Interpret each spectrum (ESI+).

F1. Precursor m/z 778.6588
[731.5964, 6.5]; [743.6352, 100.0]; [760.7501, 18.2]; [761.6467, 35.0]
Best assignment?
Best ion formula, uncertain: C47H88NO7+. A better scan would help confirm this. Observed at 1607 s.

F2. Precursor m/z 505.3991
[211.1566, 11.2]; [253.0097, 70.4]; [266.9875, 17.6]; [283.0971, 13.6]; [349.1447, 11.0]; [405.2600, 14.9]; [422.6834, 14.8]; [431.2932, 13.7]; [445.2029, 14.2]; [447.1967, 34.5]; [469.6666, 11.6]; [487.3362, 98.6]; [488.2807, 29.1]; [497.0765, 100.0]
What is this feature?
Best ion formula, uncertain: C30H53N2O4+. A better scan would help confirm this. Much of the strong signal is not assigned to this ion. Observed at 1581 s.

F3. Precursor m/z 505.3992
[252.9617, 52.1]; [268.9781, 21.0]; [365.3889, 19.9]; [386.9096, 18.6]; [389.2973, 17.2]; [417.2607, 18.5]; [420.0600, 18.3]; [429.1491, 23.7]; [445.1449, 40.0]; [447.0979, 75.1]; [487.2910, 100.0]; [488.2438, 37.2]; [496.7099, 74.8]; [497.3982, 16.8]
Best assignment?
Best ion formula, uncertain: C30H53N2O4+. A better scan would help confirm this. Observed at 1560 s.

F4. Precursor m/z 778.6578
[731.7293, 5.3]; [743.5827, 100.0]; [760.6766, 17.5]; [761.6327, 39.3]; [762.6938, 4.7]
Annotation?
Best ion formula, uncertain: C47H88NO7+. A better scan would help confirm this. Much of the strong signal is not assigned to this ion. Observed at 1597 s.

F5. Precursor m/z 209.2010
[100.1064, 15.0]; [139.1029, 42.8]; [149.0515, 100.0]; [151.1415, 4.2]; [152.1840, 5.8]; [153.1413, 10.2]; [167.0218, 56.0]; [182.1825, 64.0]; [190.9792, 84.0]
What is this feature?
Ion formula C13H25N2+; adduct and structure open. A better scan would help confirm this. Much of the strong signal is not assigned to this ion. Observed at 1541 s.

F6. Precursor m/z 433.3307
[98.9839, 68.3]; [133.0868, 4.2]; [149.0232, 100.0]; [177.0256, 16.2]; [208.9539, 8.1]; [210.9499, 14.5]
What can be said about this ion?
Best ion formula, uncertain: C27H45O4+. Observed at 1532 s.
Ranked candidates for C27H44O4 [M+H]+: 2-O-decyl 1-O-nonyl benzene-1,2-dicarboxylate, CCCCCCCCCCOC(=O)c1ccccc1C(=O)OCCCCCCCCC 16% | something else 84%
Assigned peaks: 149.0232 = C8H5O3+

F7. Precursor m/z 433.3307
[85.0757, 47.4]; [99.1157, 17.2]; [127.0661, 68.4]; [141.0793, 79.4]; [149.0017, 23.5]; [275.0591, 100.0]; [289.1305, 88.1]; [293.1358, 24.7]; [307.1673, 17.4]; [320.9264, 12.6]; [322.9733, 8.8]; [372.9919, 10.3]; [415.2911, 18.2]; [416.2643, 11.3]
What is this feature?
Small ions: 99.1157 C7H15+, 85.0757 C4H9N2+. Observed at 1533 s.

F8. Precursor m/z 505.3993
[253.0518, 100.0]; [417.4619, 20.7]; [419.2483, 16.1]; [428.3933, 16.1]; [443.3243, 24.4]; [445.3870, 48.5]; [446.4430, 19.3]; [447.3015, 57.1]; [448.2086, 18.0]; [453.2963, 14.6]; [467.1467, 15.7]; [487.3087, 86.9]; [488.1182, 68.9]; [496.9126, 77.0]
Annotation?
Best ion formula, uncertain: C30H53N2O4+. A better scan would help confirm this. Observed at 1592 s.

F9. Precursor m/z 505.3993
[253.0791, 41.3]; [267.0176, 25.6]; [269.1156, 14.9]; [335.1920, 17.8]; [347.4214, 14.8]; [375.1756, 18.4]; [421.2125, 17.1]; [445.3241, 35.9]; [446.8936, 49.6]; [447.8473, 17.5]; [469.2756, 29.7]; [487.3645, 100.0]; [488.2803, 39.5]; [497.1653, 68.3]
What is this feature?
Best ion formula, uncertain: C30H53N2O4+. A better scan would help confirm this. Observed at 1549 s.

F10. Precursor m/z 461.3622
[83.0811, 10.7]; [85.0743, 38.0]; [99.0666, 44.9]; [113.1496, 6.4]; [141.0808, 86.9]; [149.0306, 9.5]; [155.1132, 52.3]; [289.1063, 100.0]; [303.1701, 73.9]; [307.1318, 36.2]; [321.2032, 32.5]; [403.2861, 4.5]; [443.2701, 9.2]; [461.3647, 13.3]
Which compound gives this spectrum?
Best ion formula, uncertain: C29H49O4+. A better scan would help confirm this. Much of the strong signal is not assigned to this ion. Observed at 1513 s.

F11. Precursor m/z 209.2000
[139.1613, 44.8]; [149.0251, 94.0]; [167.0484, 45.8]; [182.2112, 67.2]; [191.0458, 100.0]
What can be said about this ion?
Ion formula C13H25N2+; adduct and structure open. A better scan would help confirm this. Much of the strong signal is not assigned to this ion. Observed at 1584 s.

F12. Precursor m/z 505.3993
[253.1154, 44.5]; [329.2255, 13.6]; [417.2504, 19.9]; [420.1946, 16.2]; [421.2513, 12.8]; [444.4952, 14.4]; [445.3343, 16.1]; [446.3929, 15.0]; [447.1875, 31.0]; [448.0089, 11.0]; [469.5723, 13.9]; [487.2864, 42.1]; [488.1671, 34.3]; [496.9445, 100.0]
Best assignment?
Best ion formula, uncertain: C30H53N2O4+. A better scan would help confirm this. Much of the strong signal is not assigned to this ion. Observed at 1528 s.

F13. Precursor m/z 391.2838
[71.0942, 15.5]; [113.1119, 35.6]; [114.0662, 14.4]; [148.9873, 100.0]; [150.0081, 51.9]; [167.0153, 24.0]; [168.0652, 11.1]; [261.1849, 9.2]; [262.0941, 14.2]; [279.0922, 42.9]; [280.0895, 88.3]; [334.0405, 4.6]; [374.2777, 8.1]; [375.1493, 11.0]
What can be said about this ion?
Best ion formula, uncertain: C24H39O4+. A better scan would help confirm this. Much of the strong signal is not assigned to this ion. Observed at 1521 s.

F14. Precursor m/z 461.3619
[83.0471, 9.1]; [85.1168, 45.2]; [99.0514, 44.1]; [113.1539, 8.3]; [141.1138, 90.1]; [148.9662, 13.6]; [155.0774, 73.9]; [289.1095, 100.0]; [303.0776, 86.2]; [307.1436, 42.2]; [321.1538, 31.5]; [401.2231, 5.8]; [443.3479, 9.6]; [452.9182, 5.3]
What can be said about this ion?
Ion formula C29H49O4+; adduct and structure open. A better scan would help confirm this. Much of the strong signal is not assigned to this ion. Observed at 1536 s.

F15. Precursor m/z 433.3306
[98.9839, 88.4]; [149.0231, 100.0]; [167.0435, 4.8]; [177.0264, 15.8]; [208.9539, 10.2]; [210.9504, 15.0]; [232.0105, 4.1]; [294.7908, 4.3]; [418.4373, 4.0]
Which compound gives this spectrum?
Best ion formula, uncertain: C27H45O4+. Observed at 1521 s.

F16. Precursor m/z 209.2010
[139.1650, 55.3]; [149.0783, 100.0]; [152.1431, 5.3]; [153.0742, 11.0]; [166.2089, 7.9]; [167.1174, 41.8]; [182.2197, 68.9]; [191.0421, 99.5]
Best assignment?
Ion formula C13H25N2+; adduct and structure open. A better scan would help confirm this. Much of the strong signal is not assigned to this ion. Observed at 1563 s.

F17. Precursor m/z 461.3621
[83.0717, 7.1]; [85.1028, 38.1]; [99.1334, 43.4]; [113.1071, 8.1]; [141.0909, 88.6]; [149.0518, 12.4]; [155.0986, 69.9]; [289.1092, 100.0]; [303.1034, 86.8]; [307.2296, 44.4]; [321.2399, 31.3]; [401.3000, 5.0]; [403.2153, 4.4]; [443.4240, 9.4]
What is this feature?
Best ion formula, uncertain: C29H49O4+. A better scan would help confirm this. Much of the strong signal is not assigned to this ion. Observed at 1547 s.

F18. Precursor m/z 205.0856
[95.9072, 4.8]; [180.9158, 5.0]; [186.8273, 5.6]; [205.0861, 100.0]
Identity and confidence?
Best ion formula, uncertain: C12H13O3+. A better scan would help confirm this. Observed at 1518 s.

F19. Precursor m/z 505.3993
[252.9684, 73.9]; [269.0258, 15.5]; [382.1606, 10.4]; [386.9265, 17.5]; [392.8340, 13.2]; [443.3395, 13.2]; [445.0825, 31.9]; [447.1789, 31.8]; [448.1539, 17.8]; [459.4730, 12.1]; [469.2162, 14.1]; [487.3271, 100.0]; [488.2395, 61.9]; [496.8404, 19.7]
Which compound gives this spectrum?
Best ion formula, uncertain: C30H53N2O4+. A better scan would help confirm this. Much of the strong signal is not assigned to this ion. Observed at 1602 s.

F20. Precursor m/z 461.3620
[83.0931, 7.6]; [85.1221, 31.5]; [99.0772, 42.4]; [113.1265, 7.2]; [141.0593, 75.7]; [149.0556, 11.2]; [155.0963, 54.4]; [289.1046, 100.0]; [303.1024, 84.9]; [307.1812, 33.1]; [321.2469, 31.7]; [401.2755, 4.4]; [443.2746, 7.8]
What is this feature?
Best ion formula, uncertain: C29H49O4+. Another ion of the same compound would help confirm this. Much of the strong signal is not assigned to this ion. Observed at 1579 s.

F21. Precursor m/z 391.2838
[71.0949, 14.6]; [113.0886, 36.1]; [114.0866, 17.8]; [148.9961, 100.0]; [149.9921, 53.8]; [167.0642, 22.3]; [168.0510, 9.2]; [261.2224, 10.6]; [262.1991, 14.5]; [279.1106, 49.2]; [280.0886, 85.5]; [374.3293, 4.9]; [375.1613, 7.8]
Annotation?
Best ion formula, uncertain: C24H39O4+. A better scan would help confirm this. Much of the strong signal is not assigned to this ion. Observed at 1585 s.

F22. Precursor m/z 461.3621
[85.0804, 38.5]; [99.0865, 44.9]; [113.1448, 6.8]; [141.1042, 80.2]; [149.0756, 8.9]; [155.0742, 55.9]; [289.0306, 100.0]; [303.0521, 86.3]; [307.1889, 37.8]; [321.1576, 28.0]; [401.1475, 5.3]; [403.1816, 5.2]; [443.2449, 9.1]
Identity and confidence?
Best ion formula, uncertain: C29H49O4+. A better scan would help confirm this. Much of the strong signal is not assigned to this ion. Observed at 1600 s.

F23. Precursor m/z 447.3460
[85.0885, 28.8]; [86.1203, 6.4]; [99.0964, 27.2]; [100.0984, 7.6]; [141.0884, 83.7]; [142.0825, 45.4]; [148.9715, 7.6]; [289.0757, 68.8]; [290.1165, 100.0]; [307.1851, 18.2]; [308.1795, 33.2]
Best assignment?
Best ion formula, uncertain: C28H47O4+. A better scan would help confirm this. Much of the strong signal is not assigned to this ion. Observed at 1571 s.

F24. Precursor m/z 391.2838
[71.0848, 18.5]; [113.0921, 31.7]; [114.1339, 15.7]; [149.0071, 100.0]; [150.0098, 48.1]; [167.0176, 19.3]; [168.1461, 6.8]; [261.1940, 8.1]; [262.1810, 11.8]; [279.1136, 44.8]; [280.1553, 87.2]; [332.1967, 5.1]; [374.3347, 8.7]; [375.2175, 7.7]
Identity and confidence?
Best ion formula, uncertain: C24H39O4+. Much of the strong signal is not assigned to this ion. Observed at 1531 s.

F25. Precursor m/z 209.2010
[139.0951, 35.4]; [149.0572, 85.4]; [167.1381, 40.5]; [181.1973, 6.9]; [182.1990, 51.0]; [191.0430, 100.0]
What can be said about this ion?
Ion formula C13H25N2+; adduct and structure open. A better scan would help confirm this. Much of the strong signal is not assigned to this ion. Observed at 1520 s.

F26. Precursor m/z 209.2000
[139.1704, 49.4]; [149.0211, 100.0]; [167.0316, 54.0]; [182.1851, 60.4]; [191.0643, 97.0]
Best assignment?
Best ion formula, uncertain: C13H25N2+. A better scan would help confirm this. Much of the strong signal is not assigned to this ion. Observed at 1594 s.

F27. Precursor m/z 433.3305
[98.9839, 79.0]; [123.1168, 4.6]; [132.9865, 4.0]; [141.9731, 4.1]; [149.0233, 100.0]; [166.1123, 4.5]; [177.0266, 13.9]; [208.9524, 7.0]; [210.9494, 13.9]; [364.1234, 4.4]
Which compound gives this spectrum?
Best ion formula, uncertain: C27H45O4+. Observed at 1564 s.

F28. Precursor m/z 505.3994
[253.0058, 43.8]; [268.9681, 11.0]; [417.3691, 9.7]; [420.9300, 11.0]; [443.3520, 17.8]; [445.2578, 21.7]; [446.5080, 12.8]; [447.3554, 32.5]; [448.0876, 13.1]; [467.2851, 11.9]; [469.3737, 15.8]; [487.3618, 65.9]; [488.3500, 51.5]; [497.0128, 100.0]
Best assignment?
Best ion formula, uncertain: C30H53N2O4+. A better scan would help confirm this. Observed at 1517 s.

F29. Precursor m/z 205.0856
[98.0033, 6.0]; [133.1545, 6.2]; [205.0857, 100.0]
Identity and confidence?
Best ion formula, uncertain: C12H13O3+. A better scan would help confirm this. Observed at 1540 s.

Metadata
Mass spectrometer: LTQ Velos ETD
Sample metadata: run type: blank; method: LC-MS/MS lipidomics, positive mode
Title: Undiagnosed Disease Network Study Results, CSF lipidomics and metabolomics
